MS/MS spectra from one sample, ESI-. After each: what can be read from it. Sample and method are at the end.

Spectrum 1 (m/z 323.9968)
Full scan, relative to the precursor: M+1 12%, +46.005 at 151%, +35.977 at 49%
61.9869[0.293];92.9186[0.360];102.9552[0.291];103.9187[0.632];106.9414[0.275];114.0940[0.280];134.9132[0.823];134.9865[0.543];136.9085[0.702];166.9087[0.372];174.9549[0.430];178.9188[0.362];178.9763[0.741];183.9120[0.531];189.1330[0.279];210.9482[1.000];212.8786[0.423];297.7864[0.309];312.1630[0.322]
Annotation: Likely inorganic or metal-containing ion. Estimated probability 0.80. Eluted at 45.8 min. Energy setting: 30.

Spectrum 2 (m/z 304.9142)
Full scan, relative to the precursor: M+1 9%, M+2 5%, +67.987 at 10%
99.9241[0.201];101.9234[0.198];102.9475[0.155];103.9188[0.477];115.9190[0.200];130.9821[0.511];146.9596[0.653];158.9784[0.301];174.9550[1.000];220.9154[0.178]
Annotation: Likely inorganic or metal-containing ion. Estimated probability 0.80. Eluted at 46.6 min. Energy setting: 30.

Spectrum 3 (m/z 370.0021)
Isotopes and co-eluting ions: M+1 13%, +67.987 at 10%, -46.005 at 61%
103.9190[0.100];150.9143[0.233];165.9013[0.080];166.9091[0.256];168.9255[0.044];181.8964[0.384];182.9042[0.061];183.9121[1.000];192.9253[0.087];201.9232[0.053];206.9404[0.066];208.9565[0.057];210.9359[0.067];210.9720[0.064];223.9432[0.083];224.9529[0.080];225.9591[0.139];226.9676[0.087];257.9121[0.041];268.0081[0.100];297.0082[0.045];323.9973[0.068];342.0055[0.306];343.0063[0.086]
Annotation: Likely inorganic or metal-containing ion. Estimated probability 0.80. Eluted at 45.2 min. Energy setting: 30.

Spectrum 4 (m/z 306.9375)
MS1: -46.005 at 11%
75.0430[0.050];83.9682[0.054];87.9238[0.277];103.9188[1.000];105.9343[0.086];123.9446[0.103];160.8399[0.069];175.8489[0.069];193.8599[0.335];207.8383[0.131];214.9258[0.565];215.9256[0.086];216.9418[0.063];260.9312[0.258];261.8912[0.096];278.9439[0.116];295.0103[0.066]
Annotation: Likely inorganic or metal-containing ion. Estimated probability 0.80. Eluted at 46.3 min. Energy setting: 30.

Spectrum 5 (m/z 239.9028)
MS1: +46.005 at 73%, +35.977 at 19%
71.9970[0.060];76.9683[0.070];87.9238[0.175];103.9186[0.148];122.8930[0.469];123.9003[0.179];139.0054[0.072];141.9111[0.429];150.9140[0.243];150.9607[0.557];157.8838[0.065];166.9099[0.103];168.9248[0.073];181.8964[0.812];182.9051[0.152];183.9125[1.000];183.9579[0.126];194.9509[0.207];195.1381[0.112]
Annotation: Likely inorganic or metal-containing ion. Estimated probability 0.80. Eluted at 47.0 min. Energy setting: 30.

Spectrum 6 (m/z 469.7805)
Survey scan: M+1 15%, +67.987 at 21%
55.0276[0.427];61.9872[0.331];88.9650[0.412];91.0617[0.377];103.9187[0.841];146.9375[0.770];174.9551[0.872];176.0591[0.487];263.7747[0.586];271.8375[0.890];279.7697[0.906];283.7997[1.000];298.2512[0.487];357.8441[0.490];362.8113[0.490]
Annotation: Likely inorganic or metal-containing ion. Estimated probability 0.65. Eluted at 45.8 min. Energy setting: 30.

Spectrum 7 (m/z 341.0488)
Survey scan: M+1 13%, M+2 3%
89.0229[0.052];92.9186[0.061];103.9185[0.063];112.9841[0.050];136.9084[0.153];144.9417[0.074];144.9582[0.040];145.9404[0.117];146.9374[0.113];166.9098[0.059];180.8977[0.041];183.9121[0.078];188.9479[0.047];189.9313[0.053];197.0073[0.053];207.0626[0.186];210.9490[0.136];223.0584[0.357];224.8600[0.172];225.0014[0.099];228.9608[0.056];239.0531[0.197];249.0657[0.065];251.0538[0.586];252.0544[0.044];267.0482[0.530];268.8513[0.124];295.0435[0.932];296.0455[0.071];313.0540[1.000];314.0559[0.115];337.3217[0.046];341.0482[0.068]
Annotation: Mass differences fit CO to 313.0540, CH2O2 to 295.0435, C2H2O3 to 267.0482. Formula candidates: C10H17N2O7S2- (62% of fragment height). Eluted at 44.3 min. Energy setting: 30.

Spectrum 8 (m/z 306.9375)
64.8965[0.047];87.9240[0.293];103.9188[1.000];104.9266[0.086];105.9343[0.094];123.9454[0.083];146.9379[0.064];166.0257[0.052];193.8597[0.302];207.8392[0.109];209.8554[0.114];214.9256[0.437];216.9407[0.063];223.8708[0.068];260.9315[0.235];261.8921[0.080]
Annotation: Likely inorganic or metal-containing ion. Estimated probability 0.80. Eluted at 47.9 min. Energy setting: 30.

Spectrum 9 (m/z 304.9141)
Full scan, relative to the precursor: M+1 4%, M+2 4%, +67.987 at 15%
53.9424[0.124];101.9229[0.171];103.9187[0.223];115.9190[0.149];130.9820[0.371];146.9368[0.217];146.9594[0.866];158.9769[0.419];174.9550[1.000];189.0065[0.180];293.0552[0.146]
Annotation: Likely inorganic or metal-containing ion. Estimated probability 0.80. Eluted at 45.5 min. Energy setting: 30.

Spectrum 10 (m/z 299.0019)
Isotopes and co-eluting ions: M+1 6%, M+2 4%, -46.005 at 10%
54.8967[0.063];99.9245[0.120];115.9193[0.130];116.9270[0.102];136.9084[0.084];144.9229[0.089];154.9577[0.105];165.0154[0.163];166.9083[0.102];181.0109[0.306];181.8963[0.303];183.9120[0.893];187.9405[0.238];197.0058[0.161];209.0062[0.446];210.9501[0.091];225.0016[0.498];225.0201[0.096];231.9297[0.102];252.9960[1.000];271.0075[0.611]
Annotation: Mass differences fit CO to 271.0075, CH2O2 to 252.9960, C2H2O3 to 225.0016. Eluted at 44.9 min. Energy setting: 30.

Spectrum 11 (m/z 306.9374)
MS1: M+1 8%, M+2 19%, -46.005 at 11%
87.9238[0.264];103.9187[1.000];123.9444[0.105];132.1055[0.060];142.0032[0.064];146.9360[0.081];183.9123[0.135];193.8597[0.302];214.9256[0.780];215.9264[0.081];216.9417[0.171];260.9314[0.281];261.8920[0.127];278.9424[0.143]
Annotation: Likely inorganic or metal-containing ion. Estimated probability 0.80. Eluted at 47.2 min. Energy setting: 30.

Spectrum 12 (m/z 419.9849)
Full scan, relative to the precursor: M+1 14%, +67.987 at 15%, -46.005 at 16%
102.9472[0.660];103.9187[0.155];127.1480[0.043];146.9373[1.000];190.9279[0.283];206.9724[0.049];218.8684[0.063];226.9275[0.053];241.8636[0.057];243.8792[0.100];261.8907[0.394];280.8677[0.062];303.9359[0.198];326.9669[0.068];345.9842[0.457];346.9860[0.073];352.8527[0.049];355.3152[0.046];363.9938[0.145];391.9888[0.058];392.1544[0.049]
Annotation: Likely inorganic or metal-containing ion. Estimated probability 0.80. Eluted at 46.2 min. Energy setting: 30.

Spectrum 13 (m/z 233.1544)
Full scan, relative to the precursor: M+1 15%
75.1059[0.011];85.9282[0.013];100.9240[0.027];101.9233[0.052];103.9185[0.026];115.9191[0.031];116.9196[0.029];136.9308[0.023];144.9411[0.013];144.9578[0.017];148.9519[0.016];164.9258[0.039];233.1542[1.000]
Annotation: Likely inorganic or metal-containing ion. Estimated probability 0.80. Eluted at 47.4 min. Energy setting: 30.

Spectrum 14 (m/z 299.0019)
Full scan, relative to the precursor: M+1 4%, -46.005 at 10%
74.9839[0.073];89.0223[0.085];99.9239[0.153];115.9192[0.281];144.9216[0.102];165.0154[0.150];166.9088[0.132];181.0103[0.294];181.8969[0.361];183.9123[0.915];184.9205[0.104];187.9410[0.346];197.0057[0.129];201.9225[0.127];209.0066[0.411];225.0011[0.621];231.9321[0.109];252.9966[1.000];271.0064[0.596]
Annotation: Mass differences fit CH2O2 to 252.9966, C2H2O3 to 225.0011. Eluted at 45.8 min. Energy setting: 30.

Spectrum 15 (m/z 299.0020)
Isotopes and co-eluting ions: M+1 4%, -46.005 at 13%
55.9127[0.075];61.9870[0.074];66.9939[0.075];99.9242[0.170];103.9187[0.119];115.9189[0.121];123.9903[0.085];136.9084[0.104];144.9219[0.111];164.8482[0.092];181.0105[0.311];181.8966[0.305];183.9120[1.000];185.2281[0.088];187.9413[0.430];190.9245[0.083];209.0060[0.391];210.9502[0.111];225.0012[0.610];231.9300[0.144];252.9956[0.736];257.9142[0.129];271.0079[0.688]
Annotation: Mass differences fit CO to 271.0079, C2H2O3 to 225.0012. Eluted at 44.3 min. Energy setting: 30.

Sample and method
Species named by the depositors: Reticulitermes speratus
Instrument: Q Exactive
Run details: isolate: SQMC_MT552; sex: female; tissue: Secondary queen midgut content; organism: Reticulitermes speratus
Repository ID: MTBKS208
